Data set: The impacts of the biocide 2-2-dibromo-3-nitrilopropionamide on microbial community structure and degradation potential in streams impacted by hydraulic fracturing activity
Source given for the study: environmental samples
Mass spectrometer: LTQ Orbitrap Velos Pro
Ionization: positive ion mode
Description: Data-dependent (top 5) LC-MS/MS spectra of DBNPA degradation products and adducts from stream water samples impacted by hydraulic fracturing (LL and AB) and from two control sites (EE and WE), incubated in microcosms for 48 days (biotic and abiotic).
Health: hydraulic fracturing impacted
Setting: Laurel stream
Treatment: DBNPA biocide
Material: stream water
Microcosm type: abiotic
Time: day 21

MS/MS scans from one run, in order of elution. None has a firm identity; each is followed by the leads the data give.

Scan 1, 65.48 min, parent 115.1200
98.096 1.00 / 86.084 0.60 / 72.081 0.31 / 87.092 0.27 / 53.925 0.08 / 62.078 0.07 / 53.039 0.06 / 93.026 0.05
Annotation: No annotation.

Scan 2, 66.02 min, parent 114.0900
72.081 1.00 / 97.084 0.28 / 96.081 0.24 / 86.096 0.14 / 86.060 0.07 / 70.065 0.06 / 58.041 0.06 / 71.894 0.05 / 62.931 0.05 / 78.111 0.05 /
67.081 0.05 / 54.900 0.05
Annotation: Precursor loses CO to 86.096, C2H2O to 72.081. Low-mass fragments fit 96.081 C6H10N+, 86.096 C5H12N+, 86.060 C4H8NO+, 72.081 C4H10N+, 70.065 C4H8N+.

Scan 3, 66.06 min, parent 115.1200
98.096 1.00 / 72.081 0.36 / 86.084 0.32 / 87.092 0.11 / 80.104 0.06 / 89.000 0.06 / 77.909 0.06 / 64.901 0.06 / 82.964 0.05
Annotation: No annotation.

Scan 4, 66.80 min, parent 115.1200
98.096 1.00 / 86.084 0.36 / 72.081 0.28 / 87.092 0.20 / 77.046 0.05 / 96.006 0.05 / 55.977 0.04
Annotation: Not annotated.

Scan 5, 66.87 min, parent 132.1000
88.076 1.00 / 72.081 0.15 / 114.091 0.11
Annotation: Low-mass fragments fit 88.076 C4H10NO+, 72.081 C4H10N+.

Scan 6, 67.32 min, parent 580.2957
449.204 1.00 / 345.156 0.81 [C16H25O8+] / 363.167 0.73 [C16H27O9+] / 431.193 0.60 / 535.241 0.39 [C24H39O13+ loss of C2H7N] / 259.119 0.37 [C12H19O6+] / 517.230 0.26 [C24H37O12+ loss of C2H9NO] / 277.130 0.21 [C12H21O7+] / 155.071 0.18 [C8H11O3+] / 241.108 0.12 [C12H17O5+] /
327.145 0.05 [C16H23O7+] / 191.092 0.04 / 173.082 0.04
Annotation: Best ion formula, uncertain: C26H46NO13+. Likely class: Carboxylic acids and derivatives. Estimated probability 0.88.

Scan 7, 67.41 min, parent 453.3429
435.333 1.00 [C24H43N4O3+ loss of H2O] / 453.343 0.37 [precursor] / 336.228 0.13 [C18H30N3O3+ loss of C6H15NO] / 209.165 0.12 [C12H21N2O+] / 226.191 0.06 [C12H24N3O+] / 210.149 0.04 / 417.323 0.03
Annotation: Tentatively O=C1CCCCC(=O)NCCCCCCNC(=O)CCCCC(=O)NCCCCCCN1 (C24H44N4O4, [M+H]+). Likely class: Lactams. Estimated probability 0.64.
Chance of each structure for C24H44N4O4 [M+H]+: O=C1CCCCC(=O)NCCCCCCNC(=O)CCCCC(=O)NCCCCCCN1 0.64; O=C1CCCCCNC(=O)CCCCCNC(=O)CCCCCNC(=O)CCCCCN1 0.08; none of these 0.28

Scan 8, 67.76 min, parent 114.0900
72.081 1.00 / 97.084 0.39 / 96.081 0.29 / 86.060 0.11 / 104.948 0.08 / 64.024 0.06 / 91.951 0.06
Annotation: Precursor loses C2H2O to 72.081. Low-mass fragments fit 96.081 C6H10N+, 86.060 C4H8NO+, 72.081 C4H10N+.

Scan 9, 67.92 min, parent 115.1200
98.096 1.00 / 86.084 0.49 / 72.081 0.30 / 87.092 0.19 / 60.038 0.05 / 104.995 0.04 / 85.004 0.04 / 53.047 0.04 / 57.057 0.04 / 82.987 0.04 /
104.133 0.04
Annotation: Unknown.

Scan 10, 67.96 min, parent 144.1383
100.112 1.00 [C6H14N+ loss of C2H4O] / 72.081 0.10 [C4H10N+ loss of C4H8O] / 126.128 0.10 [C8H16N+ loss of H2O] / 111.079 0.07 / 100.005 0.07 / 116.998 0.04 / 88.938 0.04 / 124.901 0.04 / 135.826 0.04 / 107.966 0.04 /
130.976 0.04 / 70.040 0.03 / 57.890 0.03
Annotation: Best ion formula, uncertain: C8H18NO+. The call may need more than this one scan. Estimated probability 0.79.
Chance of each structure for C8H17NO [M+H]+: 3-(diethylamino)butan-2-one, CCN(CC)C(C)C(C)=O 0.17; none of these 0.83

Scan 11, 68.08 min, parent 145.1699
100.112 1.00 [C6H14N+ loss of C2H7N] / 127.087 0.47 / 128.143 0.40 [C8H18N+ loss of NH3] / 117.995 0.12 / 86.060 0.05 / 59.060 0.04 [C2H7N2+ loss of C6H14] / 115.066 0.03 / 87.045 0.03 / 88.004 0.03 / 141.912 0.03 /
84.035 0.03 / 75.947 0.03 / 136.869 0.03 / 76.005 0.03
Annotation: Best ion formula, uncertain: C8H21N2+. The call may need more than this one scan. Estimated probability 0.76.

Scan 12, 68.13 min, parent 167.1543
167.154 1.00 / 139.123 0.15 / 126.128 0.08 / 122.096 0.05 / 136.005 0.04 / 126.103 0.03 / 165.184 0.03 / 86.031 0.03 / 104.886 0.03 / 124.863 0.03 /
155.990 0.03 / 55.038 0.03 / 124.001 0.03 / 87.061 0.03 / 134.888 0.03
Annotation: Best ion formula, uncertain: C10H19N2+.

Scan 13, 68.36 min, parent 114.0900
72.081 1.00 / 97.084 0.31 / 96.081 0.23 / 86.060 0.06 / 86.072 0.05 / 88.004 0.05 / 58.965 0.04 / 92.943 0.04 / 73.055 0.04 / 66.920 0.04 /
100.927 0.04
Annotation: Precursor loses H2O to 96.081, C2H2O to 72.081. Low-mass fragments fit 96.081 C6H10N+, 86.060 C4H8NO+, 72.081 C4H10N+.

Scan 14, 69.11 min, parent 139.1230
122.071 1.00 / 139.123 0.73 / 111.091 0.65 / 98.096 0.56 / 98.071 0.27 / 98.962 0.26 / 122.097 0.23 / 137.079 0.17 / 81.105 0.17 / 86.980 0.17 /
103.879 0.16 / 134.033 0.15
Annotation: Best ion formula, uncertain: C8H15N2+.

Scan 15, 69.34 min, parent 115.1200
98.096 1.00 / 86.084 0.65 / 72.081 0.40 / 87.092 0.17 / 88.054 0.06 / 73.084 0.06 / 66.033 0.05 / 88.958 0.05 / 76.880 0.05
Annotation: Unknown.

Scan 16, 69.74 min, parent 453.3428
435.334 1.00 [C24H43N4O3+ loss of H2O] / 453.344 0.44 [precursor] / 336.229 0.14 [C18H30N3O3+ loss of C6H15NO] / 209.165 0.13 [C12H21N2O+] / 226.192 0.06 [C12H24N3O+] / 210.149 0.04 / 417.323 0.04
Annotation: Tentatively O=C1CCCCC(=O)NCCCCCCNC(=O)CCCCC(=O)NCCCCCCN1 (C24H44N4O4, [M+H]+). Likely class: Lactams. Estimated probability 0.64.
Chance of each structure for C24H44N4O4 [M+H]+: O=C1CCCCC(=O)NCCCCCCNC(=O)CCCCC(=O)NCCCCCCN1 0.64; O=C1CCCCCNC(=O)CCCCCNC(=O)CCCCCNC(=O)CCCCCN1 0.08; none of these 0.28

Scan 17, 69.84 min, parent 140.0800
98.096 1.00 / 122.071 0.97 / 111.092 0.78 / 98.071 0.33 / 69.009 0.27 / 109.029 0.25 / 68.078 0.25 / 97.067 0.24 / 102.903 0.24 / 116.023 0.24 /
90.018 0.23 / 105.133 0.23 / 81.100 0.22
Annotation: Unassigned.

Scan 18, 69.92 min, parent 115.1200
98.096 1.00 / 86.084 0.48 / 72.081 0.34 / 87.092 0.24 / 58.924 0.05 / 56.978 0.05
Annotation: Unassigned.

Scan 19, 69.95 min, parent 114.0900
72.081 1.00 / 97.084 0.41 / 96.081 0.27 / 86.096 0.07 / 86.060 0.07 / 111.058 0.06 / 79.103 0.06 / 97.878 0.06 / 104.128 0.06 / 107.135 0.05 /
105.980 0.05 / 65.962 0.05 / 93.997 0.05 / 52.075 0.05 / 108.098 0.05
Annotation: Precursor loses C2H2O to 72.081. Low-mass fragments fit 96.081 C6H10N+, 86.096 C5H12N+, 86.060 C4H8NO+, 72.081 C4H10N+.

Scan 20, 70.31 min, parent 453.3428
435.333 1.00 [C24H43N4O3+ loss of H2O] / 453.344 0.42 [precursor] / 336.228 0.14 [C18H30N3O3+ loss of C6H15NO] / 209.165 0.12 [C12H21N2O+] / 226.192 0.06 [C12H24N3O+] / 210.149 0.04 / 417.323 0.03
Annotation: Tentatively O=C1CCCCC(=O)NCCCCCCNC(=O)CCCCC(=O)NCCCCCCN1 (C24H44N4O4, [M+H]+). Likely class: Lactams. Estimated probability 0.64.
Chance of each structure for C24H44N4O4 [M+H]+: O=C1CCCCC(=O)NCCCCCCNC(=O)CCCCC(=O)NCCCCCCN1 0.64; O=C1CCCCCNC(=O)CCCCCNC(=O)CCCCCNC(=O)CCCCCN1 0.08; none of these 0.28

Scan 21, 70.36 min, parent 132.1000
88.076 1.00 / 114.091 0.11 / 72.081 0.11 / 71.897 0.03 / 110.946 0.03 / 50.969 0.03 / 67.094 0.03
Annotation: Low-mass fragments fit 88.076 C4H10NO+, 72.081 C4H10N+.

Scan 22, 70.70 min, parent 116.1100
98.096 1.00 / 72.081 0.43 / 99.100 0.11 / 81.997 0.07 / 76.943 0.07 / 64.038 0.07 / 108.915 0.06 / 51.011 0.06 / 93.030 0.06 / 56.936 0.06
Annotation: Unknown.
